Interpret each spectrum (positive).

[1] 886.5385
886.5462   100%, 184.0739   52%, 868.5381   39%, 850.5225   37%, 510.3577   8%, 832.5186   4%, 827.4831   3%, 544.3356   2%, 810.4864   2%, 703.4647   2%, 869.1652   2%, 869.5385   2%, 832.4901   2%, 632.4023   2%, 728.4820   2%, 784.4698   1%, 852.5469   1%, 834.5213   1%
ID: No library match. Formula: undetermined. Losses from the precursor: H2O to 868.5381, 2 H2O to 850.5225. tR 8.4 min.

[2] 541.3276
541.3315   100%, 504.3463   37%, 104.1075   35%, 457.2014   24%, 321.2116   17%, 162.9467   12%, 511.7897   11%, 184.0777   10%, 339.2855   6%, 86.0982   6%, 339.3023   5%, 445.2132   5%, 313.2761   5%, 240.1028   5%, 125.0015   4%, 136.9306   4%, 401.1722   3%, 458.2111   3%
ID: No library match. Formula: undetermined. By mass alone: 104.1075 C5H14NO+, 86.0982 C5H12N+. Possible markers: 104.1075 (choline). tR 8.3 min.

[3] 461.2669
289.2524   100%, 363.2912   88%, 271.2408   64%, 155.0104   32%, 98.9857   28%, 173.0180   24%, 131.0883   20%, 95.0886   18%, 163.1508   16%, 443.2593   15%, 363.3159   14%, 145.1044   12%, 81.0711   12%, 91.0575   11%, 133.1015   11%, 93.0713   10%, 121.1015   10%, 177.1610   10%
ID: Ion C23H42O7P+, likely [M+H]+ of C23H41O7P; structure open. Likely class: Glycerophospholipids. (p = 0.95). tR 8.4 min.
Peaks: m/z 81.0711 C6H9+; m/z 93.0713 C7H9+; m/z 98.9857 H4O4P+; m/z 121.1015 C9H13+; m/z 133.1015 C10H13+; m/z 155.0104 C3H8O5P+; m/z 271.2408 C20H31+; m/z 289.2524 C20H33O+; m/z 363.2912 C23H39O3+; m/z 443.2593 C23H40O6P+

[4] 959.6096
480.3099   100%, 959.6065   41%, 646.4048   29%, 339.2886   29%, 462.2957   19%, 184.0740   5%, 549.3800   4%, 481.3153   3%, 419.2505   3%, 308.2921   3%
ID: Tentative composition C46H93N2O14P2+. Likely class: Glycerophospholipids. (p = 0.77). tR 8.4 min.
Peaks: m/z 184.0740 C5H15NO4P+; m/z 339.2886 C21H39O3+; m/z 959.6065 C46H93N2O14P2+ (precursor)

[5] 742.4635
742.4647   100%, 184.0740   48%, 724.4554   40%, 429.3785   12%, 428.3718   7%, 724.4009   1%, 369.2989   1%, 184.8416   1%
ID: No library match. Candidate ion formulas, none certain: C39H69NO10P+ (score 0.73, explains 79%). The first would be C39H68NO10P as [M+H]+. Assuming C39H69NO10P+: peaks explained: 724.4554 C39H67NO9P+, 428.3718 C25H50NO4+, 184.0740 C5H15NO4P+. Losses from the precursor: H2O to 724.4554. tR 8.4 min.

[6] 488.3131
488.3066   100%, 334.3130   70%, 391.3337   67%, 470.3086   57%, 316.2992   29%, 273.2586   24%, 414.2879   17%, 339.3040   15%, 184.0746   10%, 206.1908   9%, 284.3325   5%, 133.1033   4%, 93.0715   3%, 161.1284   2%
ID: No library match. Candidate ion formulas, none certain: C25H47NO6P+ (score 0.46, explains 95%). tR 8.4 min.

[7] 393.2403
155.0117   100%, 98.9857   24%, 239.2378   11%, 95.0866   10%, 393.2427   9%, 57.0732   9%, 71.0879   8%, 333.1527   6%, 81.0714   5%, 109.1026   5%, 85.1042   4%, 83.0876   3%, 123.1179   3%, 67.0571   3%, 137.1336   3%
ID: Tentative composition C19H38O6P+. (p = 0.86). tR 8.5 min.
Chance of each structure for C19H37O6P [M+H]+: CPA(16:0/0:0), CCCCCCCCCCCCCCCC(=O)OCC1COP(=O)(O)O1 (44%); other (56%)
Peaks: m/z 81.0714 C6H9+; m/z 95.0866 C7H11+; m/z 98.9857 H4O4P+; m/z 109.1026 C8H13+; m/z 155.0117 C3H8O5P+; m/z 239.2378 C16H31O+; m/z 393.2427 C19H38O6P+ (precursor)

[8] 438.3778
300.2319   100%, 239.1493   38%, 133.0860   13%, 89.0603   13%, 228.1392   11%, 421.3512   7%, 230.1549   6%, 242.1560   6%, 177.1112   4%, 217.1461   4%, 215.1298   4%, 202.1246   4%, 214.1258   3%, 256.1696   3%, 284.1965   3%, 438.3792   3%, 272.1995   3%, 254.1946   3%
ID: Tentative composition C23H52NO6+. This spectrum alone may not be enough to confirm it. Much of the strong signal is not assigned to this ion. tR 8.4 min.

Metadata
Organism: Homo sapiens
Instrument: Q-Tof Premier
Study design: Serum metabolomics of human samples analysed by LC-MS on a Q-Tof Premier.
Material: serum
Method: Q-Tof Premier
Title: serum metabolomics
